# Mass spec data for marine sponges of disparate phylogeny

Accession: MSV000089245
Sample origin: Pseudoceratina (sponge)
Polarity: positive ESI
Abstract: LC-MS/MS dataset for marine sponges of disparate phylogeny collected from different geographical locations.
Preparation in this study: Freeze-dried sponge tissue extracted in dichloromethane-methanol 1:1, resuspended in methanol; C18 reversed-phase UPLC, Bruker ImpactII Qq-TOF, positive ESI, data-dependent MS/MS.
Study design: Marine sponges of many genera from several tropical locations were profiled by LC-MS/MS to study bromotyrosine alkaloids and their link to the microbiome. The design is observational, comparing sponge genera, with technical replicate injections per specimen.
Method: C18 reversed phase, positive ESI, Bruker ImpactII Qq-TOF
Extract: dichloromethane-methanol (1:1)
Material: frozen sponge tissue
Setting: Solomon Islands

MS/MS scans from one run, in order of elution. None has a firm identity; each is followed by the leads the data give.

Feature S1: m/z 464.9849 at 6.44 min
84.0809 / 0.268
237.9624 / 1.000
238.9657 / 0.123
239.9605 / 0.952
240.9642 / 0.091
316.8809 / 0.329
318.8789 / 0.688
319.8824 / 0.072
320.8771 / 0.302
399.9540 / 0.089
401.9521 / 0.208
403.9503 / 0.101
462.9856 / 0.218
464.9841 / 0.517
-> Likely inorganic or metal-containing ion.

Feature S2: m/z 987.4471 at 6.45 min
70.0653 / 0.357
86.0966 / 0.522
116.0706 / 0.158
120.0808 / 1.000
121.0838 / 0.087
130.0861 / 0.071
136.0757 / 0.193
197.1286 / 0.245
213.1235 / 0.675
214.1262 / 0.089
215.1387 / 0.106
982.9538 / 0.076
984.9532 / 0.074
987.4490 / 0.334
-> Fragments with one fitting formula: 120.0808 C8H10N+, 116.0706 C5H10NO2+, 86.0966 C5H12N+, 70.0653 C4H8N+. Commonly read as 120.0808 (phenylalanine immonium), 86.0966 (leucine or isoleucine immonium), 70.0653 (proline immonium), though other structures fit.

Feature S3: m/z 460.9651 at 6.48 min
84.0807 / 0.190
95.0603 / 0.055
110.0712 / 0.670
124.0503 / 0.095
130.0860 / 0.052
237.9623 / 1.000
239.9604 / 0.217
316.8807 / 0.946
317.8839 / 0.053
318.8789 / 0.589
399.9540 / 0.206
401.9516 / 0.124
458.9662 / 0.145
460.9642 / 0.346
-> Likely inorganic or metal-containing ion.

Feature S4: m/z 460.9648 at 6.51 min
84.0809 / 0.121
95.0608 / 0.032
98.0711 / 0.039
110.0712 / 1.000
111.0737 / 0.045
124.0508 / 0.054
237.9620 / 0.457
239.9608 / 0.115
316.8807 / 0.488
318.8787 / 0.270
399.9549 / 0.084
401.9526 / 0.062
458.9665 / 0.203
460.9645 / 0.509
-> Likely inorganic or metal-containing ion.

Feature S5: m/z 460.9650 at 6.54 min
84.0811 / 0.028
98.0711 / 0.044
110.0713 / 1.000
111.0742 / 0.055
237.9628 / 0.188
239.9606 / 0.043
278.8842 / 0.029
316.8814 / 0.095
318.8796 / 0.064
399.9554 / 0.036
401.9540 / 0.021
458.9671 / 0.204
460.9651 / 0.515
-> Likely inorganic or metal-containing ion. This scan alone may not settle the call.

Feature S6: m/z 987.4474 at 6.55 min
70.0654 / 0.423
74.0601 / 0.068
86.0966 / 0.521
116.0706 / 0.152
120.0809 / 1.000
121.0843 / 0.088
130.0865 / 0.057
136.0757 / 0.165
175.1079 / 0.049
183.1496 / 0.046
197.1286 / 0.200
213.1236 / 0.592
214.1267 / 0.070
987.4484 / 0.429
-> Fragments with one fitting formula: 120.0809 C8H10N+, 116.0706 C5H10NO2+, 86.0966 C5H12N+, 74.0601 C3H8NO+, 70.0654 C4H8N+. Commonly read as 120.0809 (phenylalanine immonium), 86.0966 (leucine or isoleucine immonium), 70.0654 (proline immonium), though other structures fit.

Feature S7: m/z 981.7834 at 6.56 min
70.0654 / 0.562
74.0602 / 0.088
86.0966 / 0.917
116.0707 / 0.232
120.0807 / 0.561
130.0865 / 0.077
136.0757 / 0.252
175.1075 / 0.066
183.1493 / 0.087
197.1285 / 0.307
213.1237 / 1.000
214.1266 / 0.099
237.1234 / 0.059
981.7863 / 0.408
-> Fragments with one fitting formula: 120.0807 C8H10N+, 116.0707 C5H10NO2+, 86.0966 C5H12N+, 74.0602 C3H8NO+, 70.0654 C4H8N+. Commonly read as 120.0807 (phenylalanine immonium), 86.0966 (leucine or isoleucine immonium), 70.0654 (proline immonium), though other structures fit.

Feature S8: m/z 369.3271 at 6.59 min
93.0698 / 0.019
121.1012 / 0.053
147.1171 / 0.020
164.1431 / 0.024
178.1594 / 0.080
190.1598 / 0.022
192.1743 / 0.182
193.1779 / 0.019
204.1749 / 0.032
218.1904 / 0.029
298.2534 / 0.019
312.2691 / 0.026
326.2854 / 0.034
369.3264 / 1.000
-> C25H41N2+; most likely C25H40N2 as [M+H]+. No structure assigned.
Structure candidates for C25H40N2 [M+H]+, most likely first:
- Haliclonadiamine, C1=CC2C(CC3CCCCC32)NCCCNC2CC3CCCCC3C2C=C1 (13%)
- none of these (87%)
